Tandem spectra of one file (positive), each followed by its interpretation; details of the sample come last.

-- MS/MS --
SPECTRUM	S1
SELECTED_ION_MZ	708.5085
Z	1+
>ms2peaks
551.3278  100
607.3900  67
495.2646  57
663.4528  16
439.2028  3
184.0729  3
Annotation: Precursor loses C2H7N to 663.4528. Candidate ion formulas, none certain: C44H71NO4P+, score 0.12. Retention 3632 s.

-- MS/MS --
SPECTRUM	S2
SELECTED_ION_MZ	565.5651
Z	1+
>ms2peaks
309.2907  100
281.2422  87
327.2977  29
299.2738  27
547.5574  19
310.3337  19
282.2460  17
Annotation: Tentatively N-[2-(hexadecanoylamino)ethyl]octadecanamide, CCCCCCCCCCCCCCCCCC(=O)NCCNC(=O)CCCCCCCCCCCCCCC or a related isomer (C36H72N2O2, [M+H]+). A better scan would help confirm this. Confidence 0.69. Retention 3590 s.
Peak assignments: m/z 547.5574 C36H71N2O+; m/z 309.2907 C19H37N2O+; m/z 299.2738 C22H35+
Ranked candidates for C36H72N2O2 [M+H]+: 69% N-[2-(hexadecanoylamino)ethyl]octadecanamide, CCCCCCCCCCCCCCCCCC(=O)NCCNC(=O)CCCCCCCCCCCCCCC; 31% none of these

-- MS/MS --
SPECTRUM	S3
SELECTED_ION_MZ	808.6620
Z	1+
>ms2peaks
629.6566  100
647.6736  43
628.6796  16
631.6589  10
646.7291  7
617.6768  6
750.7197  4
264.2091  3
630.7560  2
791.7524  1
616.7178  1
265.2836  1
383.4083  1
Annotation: Composition C48H90NO8+; not identified further. Likely class: Sphingolipids. A better scan would help confirm this. Confidence 0.96. Retention 3603 s.
Peak assignments: m/z 629.6566 C44H85O+

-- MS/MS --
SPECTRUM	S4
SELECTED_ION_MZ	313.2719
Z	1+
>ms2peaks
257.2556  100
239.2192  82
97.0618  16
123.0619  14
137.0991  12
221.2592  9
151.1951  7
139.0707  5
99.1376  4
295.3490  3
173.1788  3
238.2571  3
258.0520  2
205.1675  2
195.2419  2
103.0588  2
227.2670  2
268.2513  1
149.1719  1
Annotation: Composition C19H37O3+; not identified further. A better scan would help confirm this. Much of the strong signal is not assigned to this ion. Retention 3640 s.

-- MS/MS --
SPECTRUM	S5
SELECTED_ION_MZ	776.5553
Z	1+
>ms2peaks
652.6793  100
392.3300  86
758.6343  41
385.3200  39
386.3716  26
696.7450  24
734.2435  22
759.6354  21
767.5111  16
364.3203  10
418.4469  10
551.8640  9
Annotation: Ion formula probably C45H79NO7P+. A better scan would help confirm this. Retention 3637 s.

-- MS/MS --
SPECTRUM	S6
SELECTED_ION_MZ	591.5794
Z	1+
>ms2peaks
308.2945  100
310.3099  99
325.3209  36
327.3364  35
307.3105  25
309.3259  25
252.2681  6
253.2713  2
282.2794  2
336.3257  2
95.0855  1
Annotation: Tentatively N-[2-[[(Z)-octadec-9-enoyl]amino]ethyl]octadecanamide, CCCCCCCCC=CCCCCCCCC(=O)NCCNC(=O)CCCCCCCCCCCCCCCCC or a related isomer (C38H74N2O2, [M+H]+). Likely class: Fatty Acyls. Confidence 0.64. Retention 3634 s.
Peak assignments: m/z 327.3364 C20H43N2O+; m/z 325.3209 C20H41N2O+; m/z 310.3099 C20H40NO+; m/z 309.3259 C20H41N2+; m/z 308.2945 C20H38NO+; m/z 307.3105 C20H39N2+; m/z 252.2681 C17H34N+
Ranked candidates for C38H74N2O2 [M+H]+: 64% N-[2-[[(Z)-octadec-9-enoyl]amino]ethyl]octadecanamide, CCCCCCCCC=CCCCCCCCC(=O)NCCNC(=O)CCCCCCCCCCCCCCCCC; 36% none of these

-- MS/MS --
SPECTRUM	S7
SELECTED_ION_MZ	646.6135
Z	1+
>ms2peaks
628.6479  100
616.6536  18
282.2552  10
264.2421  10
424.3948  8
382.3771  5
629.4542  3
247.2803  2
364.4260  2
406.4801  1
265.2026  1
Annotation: Composition C42H80NO3+; not identified further. A better scan would help confirm this. Much of the strong signal is not assigned to this ion. Retention 3607 s.

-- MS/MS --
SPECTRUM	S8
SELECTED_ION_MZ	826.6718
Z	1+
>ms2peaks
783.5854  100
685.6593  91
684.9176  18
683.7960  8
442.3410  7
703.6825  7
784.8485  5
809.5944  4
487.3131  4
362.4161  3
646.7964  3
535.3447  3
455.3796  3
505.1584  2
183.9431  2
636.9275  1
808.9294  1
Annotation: Ion formula probably C48H92NO9+. Another ion of the same compound would help confirm this. Retention 3602 s.

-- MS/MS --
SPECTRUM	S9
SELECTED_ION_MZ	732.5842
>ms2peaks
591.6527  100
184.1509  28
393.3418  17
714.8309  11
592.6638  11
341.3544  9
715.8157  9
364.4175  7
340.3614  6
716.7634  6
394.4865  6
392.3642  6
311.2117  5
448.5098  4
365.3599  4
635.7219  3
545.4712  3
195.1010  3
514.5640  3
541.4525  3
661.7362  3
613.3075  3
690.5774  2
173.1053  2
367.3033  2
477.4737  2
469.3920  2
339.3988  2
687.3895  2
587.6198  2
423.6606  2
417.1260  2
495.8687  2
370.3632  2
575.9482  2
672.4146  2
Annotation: Ion formula probably C41H83NO7P+. A better scan would help confirm this. Much of the strong signal is not assigned to this ion. Retention 3643 s.

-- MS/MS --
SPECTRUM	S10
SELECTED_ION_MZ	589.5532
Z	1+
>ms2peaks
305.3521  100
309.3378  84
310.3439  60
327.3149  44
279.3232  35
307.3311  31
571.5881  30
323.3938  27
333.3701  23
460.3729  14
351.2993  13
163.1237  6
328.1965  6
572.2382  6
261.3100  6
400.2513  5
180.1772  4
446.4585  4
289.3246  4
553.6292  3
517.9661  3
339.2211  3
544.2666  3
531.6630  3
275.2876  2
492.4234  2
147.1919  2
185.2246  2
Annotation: Composition C39H73O3+; not identified further. A better scan would help confirm this. Much of the strong signal is not assigned to this ion. Retention 3589 s.

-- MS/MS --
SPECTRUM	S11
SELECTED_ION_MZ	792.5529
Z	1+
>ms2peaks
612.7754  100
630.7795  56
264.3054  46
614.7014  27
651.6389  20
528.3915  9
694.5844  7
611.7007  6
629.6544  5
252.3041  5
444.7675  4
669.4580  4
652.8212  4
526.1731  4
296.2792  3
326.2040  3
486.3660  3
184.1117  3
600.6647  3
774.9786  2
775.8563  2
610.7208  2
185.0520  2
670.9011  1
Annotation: Composition C45H79NO8P+; not identified further. A better scan would help confirm this. Much of the strong signal is not assigned to this ion. Retention 3635 s.

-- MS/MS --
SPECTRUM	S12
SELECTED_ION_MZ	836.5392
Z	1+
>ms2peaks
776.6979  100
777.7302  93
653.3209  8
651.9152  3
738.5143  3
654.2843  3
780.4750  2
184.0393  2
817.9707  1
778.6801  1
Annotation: Composition C46H79NO10P+; not identified further. A better scan would help confirm this. Much of the strong signal is not assigned to this ion. Retention 3594 s.

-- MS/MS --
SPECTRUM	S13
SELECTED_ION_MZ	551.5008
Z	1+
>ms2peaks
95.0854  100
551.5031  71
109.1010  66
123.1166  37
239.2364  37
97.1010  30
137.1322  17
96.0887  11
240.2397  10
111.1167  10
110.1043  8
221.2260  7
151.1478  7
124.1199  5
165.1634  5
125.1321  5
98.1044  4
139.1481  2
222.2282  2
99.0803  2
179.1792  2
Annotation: Composition C35H67O4+; not identified further. Likely class: Glycerolipids. Confidence 1.00. Retention 3643 s.
Peak assignments: m/z 551.5031 C35H67O4+ precursor; m/z 239.2364 C16H31O+; m/z 221.2260 C16H29+; m/z 165.1634 C12H21+; m/z 151.1478 C11H19+; m/z 137.1322 C10H17+; m/z 125.1321 C9H17+; m/z 123.1166 C9H15+; m/z 111.1167 C8H15+; m/z 109.1010 C8H13+; m/z 97.1010 C7H13+; m/z 95.0854 C7H11+

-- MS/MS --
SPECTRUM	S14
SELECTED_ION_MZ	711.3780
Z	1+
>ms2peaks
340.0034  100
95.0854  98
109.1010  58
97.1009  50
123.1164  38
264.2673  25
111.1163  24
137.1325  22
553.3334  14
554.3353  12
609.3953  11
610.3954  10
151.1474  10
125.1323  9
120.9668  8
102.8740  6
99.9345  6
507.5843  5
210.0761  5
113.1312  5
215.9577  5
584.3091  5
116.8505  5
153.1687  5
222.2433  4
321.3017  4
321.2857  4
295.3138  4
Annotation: Fragments with one fitting formula: 151.1474 C11H19+, 137.1325 C10H17+, 125.1323 C9H17+, 123.1164 C9H15+, 111.1163 C8H15+, 109.1010 C8H13+, 97.1009 C7H13+, 95.0854 C7H11+. Retention 3639 s.

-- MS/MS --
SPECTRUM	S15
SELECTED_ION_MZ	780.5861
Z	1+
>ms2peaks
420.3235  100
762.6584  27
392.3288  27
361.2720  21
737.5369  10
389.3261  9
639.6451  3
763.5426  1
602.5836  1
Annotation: Ion formula probably C45H83NO7P+. Likely class: Glycerophospholipids. Confidence 0.89. Retention 3643 s.
Peak assignments: m/z 737.5369 C42H76NO7P+•; m/z 361.2720 C23H37O3+

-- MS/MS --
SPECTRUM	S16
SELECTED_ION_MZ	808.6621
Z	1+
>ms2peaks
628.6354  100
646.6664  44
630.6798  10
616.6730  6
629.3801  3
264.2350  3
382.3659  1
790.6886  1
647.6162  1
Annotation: Likely formula C48H89NO8 ([M+H]+, ion C48H90NO8+). A better scan would help confirm this. Confidence 0.92. Retention 3610 s.
Peak assignments: m/z 628.6354 C43H82NO+; m/z 616.6730 C43H86N+

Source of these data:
Sample origin: Mus musculus
Instrument: LTQ Orbitrap Velos
Sample metadata: time: 4 days; treatment: mock (PBS); method: LC-MS/MS lipidomics, positive mode, C18 150 mm; strain: C57BL/6J; material: brain cortex; extract: MPLEx chloroform/methanol, lipid phase
Project: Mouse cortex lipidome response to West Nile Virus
